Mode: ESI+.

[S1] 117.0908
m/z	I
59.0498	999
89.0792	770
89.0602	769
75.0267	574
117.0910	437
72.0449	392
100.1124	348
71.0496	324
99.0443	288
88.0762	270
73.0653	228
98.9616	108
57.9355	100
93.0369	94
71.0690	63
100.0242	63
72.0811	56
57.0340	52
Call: The ion is C6H13O2+. Retention 2 s.

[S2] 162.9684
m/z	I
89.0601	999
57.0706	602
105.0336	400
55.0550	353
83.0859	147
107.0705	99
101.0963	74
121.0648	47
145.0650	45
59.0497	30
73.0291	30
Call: No confident formula. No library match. Retention 4 s.

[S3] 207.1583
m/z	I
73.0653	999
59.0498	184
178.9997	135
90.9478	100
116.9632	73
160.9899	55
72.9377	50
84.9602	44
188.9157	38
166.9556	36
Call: Ion C10H23O4+, likely [M+H]+ of C10H22O4; structure open. A better scan would help confirm this. Retention 2 s.
Peak formulas, by exact mass: m/z 73.0653 C4H9O+; m/z 59.0498 C3H7O+
Structure candidates for C10H22O4 [M+H]+, most likely first: COCC(C)OCC(C)OCC(C)O: 0.38; 2-[2-(2-methoxypropoxy)propoxy]propan-1-ol, COC(C)COC(C)COC(C)CO: 0.07; 1-[2-(2-methoxypropoxy)propoxy]propan-2-ol, COC(C)COC(C)COCC(C)O: 0.03; 1-[2-(1-methoxypropan-2-yloxy)propoxy]propan-2-ol, COCC(C)OC(C)COCC(C)O: 0.03; 1-[1-(2-methoxypropoxy)propan-2-yloxy]propan-2-ol, COC(C)COCC(C)OCC(C)O: 0.03; other: 0.46

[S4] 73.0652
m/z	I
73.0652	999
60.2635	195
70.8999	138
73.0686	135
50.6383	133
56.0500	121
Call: The ion is C4H9O+. A better scan would help confirm this. Retention 2 s.

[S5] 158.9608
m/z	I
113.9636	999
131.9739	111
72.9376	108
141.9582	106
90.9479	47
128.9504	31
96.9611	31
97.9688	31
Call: Reads as inorganic or metal-containing ion. Retention 2 s.

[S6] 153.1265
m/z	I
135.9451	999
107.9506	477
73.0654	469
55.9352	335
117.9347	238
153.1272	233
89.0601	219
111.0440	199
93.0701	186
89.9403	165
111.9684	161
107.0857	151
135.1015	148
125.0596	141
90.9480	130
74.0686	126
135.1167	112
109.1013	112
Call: Ion C10H17O+, likely [M+H]+ of C10H16O; structure open. Some main peaks are unassigned, so the spectrum may be mixed. Retention 5 s.

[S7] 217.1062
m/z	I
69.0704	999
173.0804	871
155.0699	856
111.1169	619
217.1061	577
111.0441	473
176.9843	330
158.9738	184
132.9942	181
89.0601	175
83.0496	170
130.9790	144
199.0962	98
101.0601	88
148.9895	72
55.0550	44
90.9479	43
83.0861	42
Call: Ion C10H17O5+, likely [M+H]+ of C10H16O5; structure open. Retention 3 s.
Peak formulas, by exact mass: m/z 217.1061 precursor; m/z 199.0962 C10H15O4+ (loss of H2O); m/z 173.0804 C8H13O4+ (loss of C2H4O); m/z 155.0699 C8H11O3+ (loss of C2H6O2); m/z 111.1169 C8H15+; m/z 111.0441 C6H7O2+; m/z 101.0601 C5H9O2+; m/z 89.0601 C4H9O2+; m/z 83.0861 C6H11+; m/z 83.0496 C5H7O+; m/z 69.0704 C5H9+; m/z 55.0550 C4H7+
Structure candidates, most likely first: Lactone G (AA-DEG), O=C1CCCCC(=O)OCCOCCO1 as [M+H]+: 0.30; bis(2-hydroxyethyl) hexanedioate, O=C(CCCCC(=O)OCCO)OCCO as [M+H-H2O]+: 0.10; 6-[2-(2-hydroxyethoxy)ethoxy]-6-oxohexanoic acid, O=C(O)CCCCC(=O)OCCOCCO as [M+H-H2O]+: 0.03; other: 0.57

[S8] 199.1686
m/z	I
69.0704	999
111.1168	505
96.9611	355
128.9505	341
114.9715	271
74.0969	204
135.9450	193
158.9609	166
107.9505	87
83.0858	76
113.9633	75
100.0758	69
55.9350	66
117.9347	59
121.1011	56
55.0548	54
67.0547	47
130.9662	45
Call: Ion C12H23O2+, likely [M+H]+ of C12H22O2; structure open. Some main peaks are unassigned, so the spectrum may be mixed. Retention 2 s.

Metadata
Organisms in the study include: Bacteria, Fungi
MS platform: Q Exactive Plus
Preparation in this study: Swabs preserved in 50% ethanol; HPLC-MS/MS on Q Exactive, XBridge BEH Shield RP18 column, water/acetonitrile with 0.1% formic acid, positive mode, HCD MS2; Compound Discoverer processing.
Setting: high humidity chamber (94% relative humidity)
Material: building material coupon swab
Dataset: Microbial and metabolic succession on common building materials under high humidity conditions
Tags: metabolomics, built environment
